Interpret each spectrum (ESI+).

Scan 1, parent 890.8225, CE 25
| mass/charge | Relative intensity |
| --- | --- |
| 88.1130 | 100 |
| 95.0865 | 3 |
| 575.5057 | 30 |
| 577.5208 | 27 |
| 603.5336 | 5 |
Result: Ion formula probably C56H108NO6+. Retention time: 989 s.

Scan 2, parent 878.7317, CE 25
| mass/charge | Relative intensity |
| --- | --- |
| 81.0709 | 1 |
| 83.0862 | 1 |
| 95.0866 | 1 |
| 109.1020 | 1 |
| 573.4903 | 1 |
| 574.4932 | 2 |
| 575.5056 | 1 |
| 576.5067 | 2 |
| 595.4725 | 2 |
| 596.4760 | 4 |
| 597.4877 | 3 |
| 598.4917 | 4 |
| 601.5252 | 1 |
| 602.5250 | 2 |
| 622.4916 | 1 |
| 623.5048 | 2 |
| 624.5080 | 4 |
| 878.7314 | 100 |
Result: The ion is C55H98NaO6+. What was isolated is the M+1 isotope of that ion. Retention time: 989 s.

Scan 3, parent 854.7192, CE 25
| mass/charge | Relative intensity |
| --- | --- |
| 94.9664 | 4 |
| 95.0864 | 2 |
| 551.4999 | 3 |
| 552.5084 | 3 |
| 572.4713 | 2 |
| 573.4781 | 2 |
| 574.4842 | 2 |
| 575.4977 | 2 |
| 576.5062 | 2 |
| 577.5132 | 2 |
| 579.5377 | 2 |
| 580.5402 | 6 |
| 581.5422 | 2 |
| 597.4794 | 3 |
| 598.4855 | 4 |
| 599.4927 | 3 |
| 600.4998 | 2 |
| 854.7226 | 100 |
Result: Low-mass fragments fit 95.0864 C7H11+. Formula: undetermined. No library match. Retention time: 989 s.

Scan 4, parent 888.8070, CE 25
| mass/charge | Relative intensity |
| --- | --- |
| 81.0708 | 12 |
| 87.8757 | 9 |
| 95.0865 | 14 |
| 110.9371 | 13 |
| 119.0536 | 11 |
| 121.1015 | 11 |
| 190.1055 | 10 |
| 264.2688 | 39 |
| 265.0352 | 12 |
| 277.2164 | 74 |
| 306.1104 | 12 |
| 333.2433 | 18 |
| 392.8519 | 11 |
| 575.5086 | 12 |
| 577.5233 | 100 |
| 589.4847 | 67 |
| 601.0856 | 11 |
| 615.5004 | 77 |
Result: Ion formula probably C56H106NO6+. Retention time: 989 s.

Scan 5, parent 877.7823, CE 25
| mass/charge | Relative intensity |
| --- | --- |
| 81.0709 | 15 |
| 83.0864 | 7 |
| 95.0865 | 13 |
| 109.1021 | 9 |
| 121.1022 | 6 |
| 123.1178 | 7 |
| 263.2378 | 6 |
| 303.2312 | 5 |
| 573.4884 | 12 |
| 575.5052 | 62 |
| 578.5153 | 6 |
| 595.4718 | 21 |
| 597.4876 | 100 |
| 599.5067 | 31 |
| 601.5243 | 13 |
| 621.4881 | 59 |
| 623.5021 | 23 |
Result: Low-mass fragments fit 123.1178 C9H15+, 121.1022 C9H13+, 109.1021 C8H13+, 95.0865 C7H11+, 83.0864 C6H11+, 81.0709 C6H9+. Formula: undetermined. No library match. The spectrum may be mixed. Retention time: 991 s.

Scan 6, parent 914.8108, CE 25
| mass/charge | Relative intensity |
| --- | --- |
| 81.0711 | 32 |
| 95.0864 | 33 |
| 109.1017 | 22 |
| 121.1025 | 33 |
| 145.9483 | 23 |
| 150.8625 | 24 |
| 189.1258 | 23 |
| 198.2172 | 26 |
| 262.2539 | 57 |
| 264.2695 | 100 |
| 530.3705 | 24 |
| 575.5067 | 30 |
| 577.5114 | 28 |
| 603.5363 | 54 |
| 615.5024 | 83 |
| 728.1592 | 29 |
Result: Ion formula probably C58H106NO6+. What was isolated is the M+2 isotope of that ion. Retention time: 991 s.

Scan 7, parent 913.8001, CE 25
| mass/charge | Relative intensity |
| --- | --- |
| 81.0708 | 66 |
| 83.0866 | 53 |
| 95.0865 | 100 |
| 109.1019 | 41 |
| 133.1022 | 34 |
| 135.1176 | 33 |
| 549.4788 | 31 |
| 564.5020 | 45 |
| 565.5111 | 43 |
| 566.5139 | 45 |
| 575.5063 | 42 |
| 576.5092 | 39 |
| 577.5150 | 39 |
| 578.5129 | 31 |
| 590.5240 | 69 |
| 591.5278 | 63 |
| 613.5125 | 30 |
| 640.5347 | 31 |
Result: Ion formula probably C57H105N2O6+. This ion alone may not settle the call. Retention time: 991 s.
Assigned peaks: 640.5347 = C41H70NO4+; 613.5125 = C39H67NO4+•; 591.5278 = C37H69NO4+•; 578.5129 = C40H66O2+•; 564.5020 = C35H66NO4+; 549.4788 = C34H63NO4+•; 135.1176 = C10H15+; 133.1022 = C10H13+; 109.1019 = C8H13+; 95.0865 = C7H11+; 83.0866 = C6H11+; 81.0708 = C6H9+

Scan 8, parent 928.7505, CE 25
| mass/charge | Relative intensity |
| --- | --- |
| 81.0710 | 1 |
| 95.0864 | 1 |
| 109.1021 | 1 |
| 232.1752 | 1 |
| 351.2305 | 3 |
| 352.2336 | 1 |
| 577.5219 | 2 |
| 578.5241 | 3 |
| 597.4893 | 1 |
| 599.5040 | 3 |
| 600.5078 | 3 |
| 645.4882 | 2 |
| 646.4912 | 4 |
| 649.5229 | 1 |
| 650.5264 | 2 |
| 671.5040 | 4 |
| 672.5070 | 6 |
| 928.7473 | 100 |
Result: The ion is C59H100NaO6+. What was isolated is the M+1 isotope of that ion. The spectrum may be mixed. Retention time: 992 s.

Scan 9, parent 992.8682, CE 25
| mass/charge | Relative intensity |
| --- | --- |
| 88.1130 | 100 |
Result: Ion formula probably C64H114NO6+. Retention time: 993 s.

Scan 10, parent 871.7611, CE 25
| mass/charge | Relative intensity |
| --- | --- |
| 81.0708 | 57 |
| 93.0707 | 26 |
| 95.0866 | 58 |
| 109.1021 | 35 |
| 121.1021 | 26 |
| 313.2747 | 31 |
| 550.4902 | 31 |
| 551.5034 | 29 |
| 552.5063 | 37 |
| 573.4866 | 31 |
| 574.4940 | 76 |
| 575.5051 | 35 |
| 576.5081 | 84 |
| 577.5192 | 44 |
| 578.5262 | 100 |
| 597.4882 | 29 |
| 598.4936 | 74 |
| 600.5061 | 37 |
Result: The ion is C55H100NO6+. What was isolated is the M+1 isotope of that ion. Retention time: 995 s.

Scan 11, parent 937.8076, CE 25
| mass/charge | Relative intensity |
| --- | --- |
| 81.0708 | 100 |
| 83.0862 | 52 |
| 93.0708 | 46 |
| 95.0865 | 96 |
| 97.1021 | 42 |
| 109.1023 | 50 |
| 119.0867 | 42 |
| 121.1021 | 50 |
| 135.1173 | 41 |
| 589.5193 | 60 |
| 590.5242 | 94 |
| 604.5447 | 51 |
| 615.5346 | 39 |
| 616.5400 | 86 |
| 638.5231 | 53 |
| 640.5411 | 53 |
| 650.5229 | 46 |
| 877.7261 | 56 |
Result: Ion formula probably C60H106NO6+. Retention time: 995 s.

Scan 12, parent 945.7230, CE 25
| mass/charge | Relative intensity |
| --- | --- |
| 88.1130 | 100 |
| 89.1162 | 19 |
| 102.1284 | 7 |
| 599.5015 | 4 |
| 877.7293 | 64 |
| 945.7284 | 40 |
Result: Low-mass fragments fit 102.1284 C6H16N+, 88.1130 C5H14N+. Formula: undetermined. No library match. Retention time: 995 s.

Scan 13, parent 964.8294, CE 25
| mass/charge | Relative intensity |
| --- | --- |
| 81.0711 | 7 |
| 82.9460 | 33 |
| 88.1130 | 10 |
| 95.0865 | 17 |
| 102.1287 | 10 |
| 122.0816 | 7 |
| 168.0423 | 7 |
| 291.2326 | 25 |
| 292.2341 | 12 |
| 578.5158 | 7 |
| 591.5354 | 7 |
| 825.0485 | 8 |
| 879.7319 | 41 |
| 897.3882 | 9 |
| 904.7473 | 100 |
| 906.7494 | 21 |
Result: Ion formula probably C62H108NO6+. What was isolated is the M+2 isotope of that ion. Retention time: 996 s.

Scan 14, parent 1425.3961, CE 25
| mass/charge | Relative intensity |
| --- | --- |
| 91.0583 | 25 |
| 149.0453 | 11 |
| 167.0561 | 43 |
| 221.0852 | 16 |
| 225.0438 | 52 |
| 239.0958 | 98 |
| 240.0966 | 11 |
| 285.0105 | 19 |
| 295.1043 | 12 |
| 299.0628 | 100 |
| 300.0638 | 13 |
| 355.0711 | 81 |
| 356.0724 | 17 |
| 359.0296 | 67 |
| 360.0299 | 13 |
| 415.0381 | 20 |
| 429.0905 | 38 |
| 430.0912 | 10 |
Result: Reads as siloxane background ion. Retention time: 997 s.

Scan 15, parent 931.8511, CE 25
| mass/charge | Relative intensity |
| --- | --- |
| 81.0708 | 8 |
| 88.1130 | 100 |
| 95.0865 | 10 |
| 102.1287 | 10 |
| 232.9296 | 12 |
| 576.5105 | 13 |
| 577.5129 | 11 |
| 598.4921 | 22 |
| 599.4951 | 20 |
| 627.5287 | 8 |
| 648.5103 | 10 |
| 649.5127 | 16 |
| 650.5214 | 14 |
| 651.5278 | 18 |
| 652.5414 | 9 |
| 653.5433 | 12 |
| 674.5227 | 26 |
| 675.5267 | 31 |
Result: Ion formula probably C58H111N2O6+. This ion alone may not settle the call. The spectrum may be mixed. Retention time: 999 s.

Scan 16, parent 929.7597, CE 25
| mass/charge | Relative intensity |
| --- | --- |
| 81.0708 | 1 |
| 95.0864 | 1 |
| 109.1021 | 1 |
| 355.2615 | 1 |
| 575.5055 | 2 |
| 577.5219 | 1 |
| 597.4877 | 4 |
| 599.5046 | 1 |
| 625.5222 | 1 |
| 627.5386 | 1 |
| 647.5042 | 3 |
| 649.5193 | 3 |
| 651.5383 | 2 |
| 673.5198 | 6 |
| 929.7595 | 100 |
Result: Ion formula probably C59H102NaO6+. Retention time: 1000 s.
Assigned peaks: 929.7595 = C59H102NaO6+ precursor; 673.5198 = C43H70NaO4+; 647.5042 = C41H68NaO4+; 599.5046 = C37H68NaO4+; 575.5055 = C35H68NaO4+; 109.1021 = C8H13+; 95.0864 = C7H11+; 81.0708 = C6H9+

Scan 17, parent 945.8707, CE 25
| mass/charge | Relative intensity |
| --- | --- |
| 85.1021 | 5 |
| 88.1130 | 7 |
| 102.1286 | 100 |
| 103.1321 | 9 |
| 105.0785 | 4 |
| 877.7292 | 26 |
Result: Ion formula probably C60H114NO6+. What was isolated is the M+1 isotope of that ion. The spectrum may be mixed. Retention time: 1001 s.

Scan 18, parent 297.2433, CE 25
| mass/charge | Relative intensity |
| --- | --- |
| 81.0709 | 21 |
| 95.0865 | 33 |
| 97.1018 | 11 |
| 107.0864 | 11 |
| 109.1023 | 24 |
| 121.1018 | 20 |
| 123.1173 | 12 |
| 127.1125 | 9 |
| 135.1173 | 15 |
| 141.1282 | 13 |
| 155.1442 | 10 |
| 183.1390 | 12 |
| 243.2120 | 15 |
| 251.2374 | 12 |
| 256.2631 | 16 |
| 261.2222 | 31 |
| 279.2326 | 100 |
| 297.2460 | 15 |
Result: The ion is C18H33O3+. Retention time: 1003 s.
Assigned peaks: 297.2460 = C18H33O3+ precursor; 243.2120 = C18H27+; 183.1390 = C11H19O2+; 155.1442 = C10H19O+; 141.1282 = C9H17O+; 135.1173 = C10H15+; 127.1125 = C8H15O+; 123.1173 = C9H15+; 121.1018 = C9H13+; 109.1023 = C8H13+; 107.0864 = C8H11+; 97.1018 = C7H13+; 95.0865 = C7H11+; 81.0709 = C6H9+

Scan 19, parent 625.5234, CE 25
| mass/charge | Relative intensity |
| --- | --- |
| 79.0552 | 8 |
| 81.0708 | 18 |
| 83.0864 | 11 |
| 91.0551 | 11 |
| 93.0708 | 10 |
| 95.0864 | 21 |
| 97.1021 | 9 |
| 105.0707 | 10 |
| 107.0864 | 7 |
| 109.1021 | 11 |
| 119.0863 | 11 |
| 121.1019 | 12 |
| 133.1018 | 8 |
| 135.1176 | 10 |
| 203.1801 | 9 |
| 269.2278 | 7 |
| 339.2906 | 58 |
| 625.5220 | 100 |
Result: The ion is C41H69O4+. Class: Glycerolipids. Retention time: 1003 s.
Assigned peaks: 625.5220 = C41H69O4+ precursor; 269.2278 = C20H29+; 135.1176 = C10H15+; 133.1018 = C10H13+; 121.1019 = C9H13+; 119.0863 = C9H11+; 109.1021 = C8H13+; 107.0864 = C8H11+; 105.0707 = C8H9+; 97.1021 = C7H13+; 95.0864 = C7H11+; 93.0708 = C7H9+; 91.0551 = C7H7+; 83.0864 = C6H11+; 81.0708 = C6H9+; 79.0552 = C6H7+

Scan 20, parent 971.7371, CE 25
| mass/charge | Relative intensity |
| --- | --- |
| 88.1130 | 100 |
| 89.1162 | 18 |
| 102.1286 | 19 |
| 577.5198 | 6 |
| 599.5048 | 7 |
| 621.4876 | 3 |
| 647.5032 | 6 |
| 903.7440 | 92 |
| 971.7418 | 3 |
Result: Low-mass fragments fit 102.1286 C6H16N+, 88.1130 C5H14N+. Formula: undetermined. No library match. Retention time: 1004 s.

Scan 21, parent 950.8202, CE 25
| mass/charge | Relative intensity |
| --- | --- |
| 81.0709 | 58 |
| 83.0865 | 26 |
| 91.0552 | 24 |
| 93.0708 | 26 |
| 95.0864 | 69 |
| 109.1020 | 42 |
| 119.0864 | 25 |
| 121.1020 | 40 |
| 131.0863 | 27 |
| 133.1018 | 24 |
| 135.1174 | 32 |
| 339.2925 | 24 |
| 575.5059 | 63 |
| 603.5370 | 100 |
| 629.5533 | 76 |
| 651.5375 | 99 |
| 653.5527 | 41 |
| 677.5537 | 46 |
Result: Ion formula probably C59H109NNaO6+. This ion alone may not settle the call. Retention time: 1004 s.
Assigned peaks: 677.5537 = C43H74NaO4+; 653.5527 = C41H74NaO4+; 651.5375 = C41H72NaO4+; 603.5370 = C37H72NaO4+; 339.2925 = C21H39O3+; 135.1174 = C10H15+; 133.1018 = C10H13+; 131.0863 = C10H11+; 121.1020 = C9H13+; 119.0864 = C9H11+; 109.1020 = C8H13+; 95.0864 = C7H11+; 93.0708 = C7H9+; 91.0552 = C7H7+; 83.0865 = C6H11+; 81.0709 = C6H9+

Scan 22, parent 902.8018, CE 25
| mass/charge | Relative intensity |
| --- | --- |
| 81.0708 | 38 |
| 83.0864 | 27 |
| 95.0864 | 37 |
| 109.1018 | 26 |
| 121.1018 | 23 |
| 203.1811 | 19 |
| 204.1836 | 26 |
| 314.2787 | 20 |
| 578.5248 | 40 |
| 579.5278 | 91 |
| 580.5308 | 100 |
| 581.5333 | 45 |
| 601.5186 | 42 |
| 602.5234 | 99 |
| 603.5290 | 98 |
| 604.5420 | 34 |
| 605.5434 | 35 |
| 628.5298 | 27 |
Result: Low-mass fragments fit 121.1018 C9H13+, 109.1018 C8H13+, 95.0864 C7H11+, 83.0864 C6H11+, 81.0708 C6H9+. Formula: undetermined. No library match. Retention time: 1005 s.

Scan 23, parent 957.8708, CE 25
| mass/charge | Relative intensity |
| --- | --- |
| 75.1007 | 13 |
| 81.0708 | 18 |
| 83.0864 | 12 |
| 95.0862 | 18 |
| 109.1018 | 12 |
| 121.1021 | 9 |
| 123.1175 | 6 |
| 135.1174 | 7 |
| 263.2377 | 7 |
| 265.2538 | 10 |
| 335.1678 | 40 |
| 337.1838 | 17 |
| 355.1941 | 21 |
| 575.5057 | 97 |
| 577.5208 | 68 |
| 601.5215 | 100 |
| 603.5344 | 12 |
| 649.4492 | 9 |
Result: Ion formula probably C61H114NO6+. What was isolated is the M+1 isotope of that ion. Retention time: 1009 s.

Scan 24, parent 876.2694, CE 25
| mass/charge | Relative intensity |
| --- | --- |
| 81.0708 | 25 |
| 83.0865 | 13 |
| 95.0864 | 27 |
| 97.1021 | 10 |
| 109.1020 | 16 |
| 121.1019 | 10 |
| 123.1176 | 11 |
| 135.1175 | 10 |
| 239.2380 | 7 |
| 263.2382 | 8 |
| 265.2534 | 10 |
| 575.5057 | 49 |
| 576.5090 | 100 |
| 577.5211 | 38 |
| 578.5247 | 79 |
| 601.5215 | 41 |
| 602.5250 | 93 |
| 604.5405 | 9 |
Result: Low-mass fragments fit 135.1175 C10H15+, 123.1176 C9H15+, 121.1019 C9H13+, 109.1020 C8H13+, 97.1021 C7H13+, 95.0864 C7H11+, 83.0865 C6H11+, 81.0708 C6H9+. Formula: undetermined. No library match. The spectrum may be mixed. Retention time: 1009 s.

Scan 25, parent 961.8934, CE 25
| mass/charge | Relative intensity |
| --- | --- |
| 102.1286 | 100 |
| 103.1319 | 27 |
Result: Ion formula probably C60H117N2O6+. This ion alone may not settle the call. Retention time: 1009 s.
Assigned peaks: 102.1286 = C6H16N+

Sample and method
Source: Mus musculus
Acquired on: Thermo Q Exactive Plus Orbitrap
Run details: treatment: high-fat diet; time: 16 weeks; method: positive mode, reversed phase C18; material: liver; genotype: LBP overexpression knock-in (LBP KI/KI)
Title: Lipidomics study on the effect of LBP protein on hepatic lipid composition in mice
